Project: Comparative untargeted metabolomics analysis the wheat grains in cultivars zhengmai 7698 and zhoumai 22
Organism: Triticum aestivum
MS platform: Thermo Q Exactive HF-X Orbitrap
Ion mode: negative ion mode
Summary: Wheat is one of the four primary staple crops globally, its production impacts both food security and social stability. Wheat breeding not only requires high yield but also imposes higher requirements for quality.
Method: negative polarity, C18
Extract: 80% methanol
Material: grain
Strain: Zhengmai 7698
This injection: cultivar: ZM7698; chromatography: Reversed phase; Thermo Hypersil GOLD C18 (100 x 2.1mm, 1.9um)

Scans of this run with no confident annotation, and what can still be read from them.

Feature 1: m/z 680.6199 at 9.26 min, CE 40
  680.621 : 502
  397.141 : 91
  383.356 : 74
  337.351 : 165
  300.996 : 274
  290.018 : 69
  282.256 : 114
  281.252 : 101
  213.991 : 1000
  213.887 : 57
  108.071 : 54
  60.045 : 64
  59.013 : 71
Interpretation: No annotation. The spectrum may be mixed.

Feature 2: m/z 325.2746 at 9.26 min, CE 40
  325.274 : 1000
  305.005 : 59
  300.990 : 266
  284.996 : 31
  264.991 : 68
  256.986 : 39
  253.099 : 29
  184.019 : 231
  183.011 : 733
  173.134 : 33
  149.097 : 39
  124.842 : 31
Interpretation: Tentative composition C20H37O3-. This scan alone may not settle the call. The spectrum may be mixed.

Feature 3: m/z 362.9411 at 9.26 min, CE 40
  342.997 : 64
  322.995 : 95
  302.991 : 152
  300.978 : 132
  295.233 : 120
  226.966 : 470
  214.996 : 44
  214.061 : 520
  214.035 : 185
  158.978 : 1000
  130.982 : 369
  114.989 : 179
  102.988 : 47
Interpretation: Likely inorganic or metal-containing ion. The spectrum may be mixed.

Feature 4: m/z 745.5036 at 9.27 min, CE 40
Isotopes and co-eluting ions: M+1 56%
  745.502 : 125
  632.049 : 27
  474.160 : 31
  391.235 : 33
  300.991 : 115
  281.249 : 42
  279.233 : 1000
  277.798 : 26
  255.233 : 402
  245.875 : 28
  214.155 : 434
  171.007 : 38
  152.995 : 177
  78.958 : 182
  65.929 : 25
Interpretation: Composition C40H74O10P-; not identified further. This scan alone may not settle the call.

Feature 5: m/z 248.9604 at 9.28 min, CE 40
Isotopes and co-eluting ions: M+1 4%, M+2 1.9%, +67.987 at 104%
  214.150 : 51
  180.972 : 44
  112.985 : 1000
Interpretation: Tentative composition C10H2O6P-. Possibly formed in the source. Much of the strong signal is not assigned to this ion.

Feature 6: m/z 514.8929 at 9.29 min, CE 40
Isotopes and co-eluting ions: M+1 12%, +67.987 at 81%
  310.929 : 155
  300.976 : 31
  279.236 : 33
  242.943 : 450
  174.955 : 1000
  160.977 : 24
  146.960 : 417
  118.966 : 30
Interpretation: Likely inorganic or metal-containing ion. This scan alone may not settle the call.

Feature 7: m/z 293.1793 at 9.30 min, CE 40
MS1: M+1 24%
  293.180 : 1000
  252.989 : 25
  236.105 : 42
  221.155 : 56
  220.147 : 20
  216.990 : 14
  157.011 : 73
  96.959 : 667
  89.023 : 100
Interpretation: Formula candidates: C14H29O4S- (score 0.57, explains 50%). If right, neutral C14H30O4S, [M-H]-. Under C14H29O4S-: main product ions: 96.959 HO4S-, 89.023 C3H5O3-.

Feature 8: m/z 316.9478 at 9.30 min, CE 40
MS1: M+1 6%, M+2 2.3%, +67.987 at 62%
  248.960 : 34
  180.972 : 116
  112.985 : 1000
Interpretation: Probably not a sample metabolite as such: salt cluster ion, C5HO6F6Na2-.

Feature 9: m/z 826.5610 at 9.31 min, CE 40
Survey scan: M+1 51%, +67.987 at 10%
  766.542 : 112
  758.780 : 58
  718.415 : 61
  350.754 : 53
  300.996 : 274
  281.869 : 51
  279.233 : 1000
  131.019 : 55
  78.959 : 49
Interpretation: Tentative composition C45H81NO10P-.

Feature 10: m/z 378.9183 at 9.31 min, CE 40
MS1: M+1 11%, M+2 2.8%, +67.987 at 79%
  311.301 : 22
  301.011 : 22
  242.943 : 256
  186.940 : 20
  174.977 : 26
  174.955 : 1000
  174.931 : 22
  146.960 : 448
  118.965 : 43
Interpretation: Likely inorganic or metal-containing ion.

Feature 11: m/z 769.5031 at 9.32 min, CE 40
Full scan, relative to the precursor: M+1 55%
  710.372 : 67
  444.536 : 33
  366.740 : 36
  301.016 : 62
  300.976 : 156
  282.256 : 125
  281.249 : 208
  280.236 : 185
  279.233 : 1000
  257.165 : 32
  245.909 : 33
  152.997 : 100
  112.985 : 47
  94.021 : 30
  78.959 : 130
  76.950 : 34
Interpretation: Composition C42H74O10P-; not identified further. This scan alone may not settle the call.

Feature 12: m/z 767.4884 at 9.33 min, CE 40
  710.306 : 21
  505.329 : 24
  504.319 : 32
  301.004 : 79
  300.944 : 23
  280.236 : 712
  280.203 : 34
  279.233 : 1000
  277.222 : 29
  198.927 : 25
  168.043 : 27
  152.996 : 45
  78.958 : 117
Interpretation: Composition C42H72O10P-; not identified further. The spectrum may be mixed.

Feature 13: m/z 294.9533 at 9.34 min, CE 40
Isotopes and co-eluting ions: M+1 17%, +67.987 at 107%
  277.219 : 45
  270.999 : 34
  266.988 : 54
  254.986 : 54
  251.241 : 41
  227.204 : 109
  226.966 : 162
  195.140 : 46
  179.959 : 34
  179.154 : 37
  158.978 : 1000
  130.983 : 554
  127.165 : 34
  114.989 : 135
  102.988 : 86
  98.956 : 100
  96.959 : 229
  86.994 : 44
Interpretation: Likely inorganic or metal-containing ion.

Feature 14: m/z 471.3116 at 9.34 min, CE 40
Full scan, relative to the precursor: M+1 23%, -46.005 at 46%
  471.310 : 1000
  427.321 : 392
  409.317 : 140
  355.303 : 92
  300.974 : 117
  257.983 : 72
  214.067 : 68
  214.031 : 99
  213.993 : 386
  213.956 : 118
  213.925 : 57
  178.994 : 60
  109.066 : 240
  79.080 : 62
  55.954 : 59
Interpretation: Composition C29H43O5-; not identified further. This scan alone may not settle the call.

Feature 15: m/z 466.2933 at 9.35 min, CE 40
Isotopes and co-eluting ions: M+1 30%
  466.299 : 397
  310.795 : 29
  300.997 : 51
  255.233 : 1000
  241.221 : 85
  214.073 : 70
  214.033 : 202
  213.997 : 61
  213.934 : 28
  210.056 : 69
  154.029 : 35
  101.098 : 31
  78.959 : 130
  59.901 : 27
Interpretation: Composition C22H45NO7P-; not identified further. This scan alone may not settle the call.

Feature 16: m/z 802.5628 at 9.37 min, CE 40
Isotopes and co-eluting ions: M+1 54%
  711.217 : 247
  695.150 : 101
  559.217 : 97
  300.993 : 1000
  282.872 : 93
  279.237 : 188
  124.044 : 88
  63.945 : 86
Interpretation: Composition C43H81NO10P-; not identified further. This scan alone may not settle the call.

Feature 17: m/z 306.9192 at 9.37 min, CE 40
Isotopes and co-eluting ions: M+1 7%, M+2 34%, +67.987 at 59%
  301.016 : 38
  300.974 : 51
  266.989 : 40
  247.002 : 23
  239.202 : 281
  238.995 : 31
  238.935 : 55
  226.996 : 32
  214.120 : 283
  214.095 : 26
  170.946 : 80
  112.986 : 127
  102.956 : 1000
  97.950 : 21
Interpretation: Probably not a sample metabolite as such: salt cluster ion, C4H4O8ClNa4-.

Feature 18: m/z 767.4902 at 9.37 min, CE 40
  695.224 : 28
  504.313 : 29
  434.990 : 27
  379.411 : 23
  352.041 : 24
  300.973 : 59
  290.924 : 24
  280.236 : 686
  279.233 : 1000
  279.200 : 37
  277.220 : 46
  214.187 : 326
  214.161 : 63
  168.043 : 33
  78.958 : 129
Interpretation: Composition C42H72O10P-; not identified further. The spectrum may be mixed.

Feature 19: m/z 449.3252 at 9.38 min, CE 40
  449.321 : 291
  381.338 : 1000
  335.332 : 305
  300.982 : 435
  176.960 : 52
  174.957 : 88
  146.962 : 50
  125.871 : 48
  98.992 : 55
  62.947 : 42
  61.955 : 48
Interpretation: Tentative composition C25H46NaO5-. Another ion of the same compound would help confirm this. The spectrum may be mixed.

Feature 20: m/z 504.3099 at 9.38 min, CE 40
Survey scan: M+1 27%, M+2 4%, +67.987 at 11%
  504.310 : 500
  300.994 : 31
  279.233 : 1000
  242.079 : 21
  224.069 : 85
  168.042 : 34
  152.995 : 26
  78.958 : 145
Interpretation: Tentative composition C25H47NO7P-. Another ion of the same compound would help confirm this.

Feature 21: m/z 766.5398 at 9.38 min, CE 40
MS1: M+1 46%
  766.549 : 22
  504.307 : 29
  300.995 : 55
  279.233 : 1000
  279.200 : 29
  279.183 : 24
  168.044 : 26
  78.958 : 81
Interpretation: Composition C43H77NO8P-; not identified further. This scan alone may not settle the call.

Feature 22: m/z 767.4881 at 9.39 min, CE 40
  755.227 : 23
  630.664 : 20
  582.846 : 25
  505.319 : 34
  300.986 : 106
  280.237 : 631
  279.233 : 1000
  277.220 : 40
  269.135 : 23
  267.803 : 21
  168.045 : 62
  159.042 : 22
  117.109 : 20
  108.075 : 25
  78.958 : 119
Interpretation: Composition C42H72O10P-; not identified further. The spectrum may be mixed.

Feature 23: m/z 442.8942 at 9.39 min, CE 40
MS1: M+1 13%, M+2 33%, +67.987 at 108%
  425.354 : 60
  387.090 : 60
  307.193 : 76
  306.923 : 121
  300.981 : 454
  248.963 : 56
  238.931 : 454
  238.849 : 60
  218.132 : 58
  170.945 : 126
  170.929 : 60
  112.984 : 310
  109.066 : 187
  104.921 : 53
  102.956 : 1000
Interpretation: Likely inorganic or metal-containing ion.

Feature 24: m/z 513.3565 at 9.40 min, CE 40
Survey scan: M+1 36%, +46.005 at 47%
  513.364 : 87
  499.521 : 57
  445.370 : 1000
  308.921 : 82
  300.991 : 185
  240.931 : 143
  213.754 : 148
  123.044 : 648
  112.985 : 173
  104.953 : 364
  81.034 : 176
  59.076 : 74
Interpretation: Tentative composition C30H50NaO5-. Another ion of the same compound would help confirm this.

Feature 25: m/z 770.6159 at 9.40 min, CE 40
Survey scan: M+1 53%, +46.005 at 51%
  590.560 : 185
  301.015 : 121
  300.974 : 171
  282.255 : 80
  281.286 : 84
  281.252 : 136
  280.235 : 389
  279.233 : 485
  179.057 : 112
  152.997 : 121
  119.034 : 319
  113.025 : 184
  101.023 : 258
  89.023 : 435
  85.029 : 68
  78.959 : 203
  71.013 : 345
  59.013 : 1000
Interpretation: Likely the lipid HexCer 38:1;O3 (C44H85NO9, [M-H]-).
Assigned peaks: m/z 59.013 C2H3O2- | m/z 71.013 C3H3O2- | m/z 85.029 C4H5O2- | m/z 89.023 C3H5O3- | m/z 101.023 C4H5O3- | m/z 119.034 C4H7O4- | m/z 179.057 C9H9NO3-•
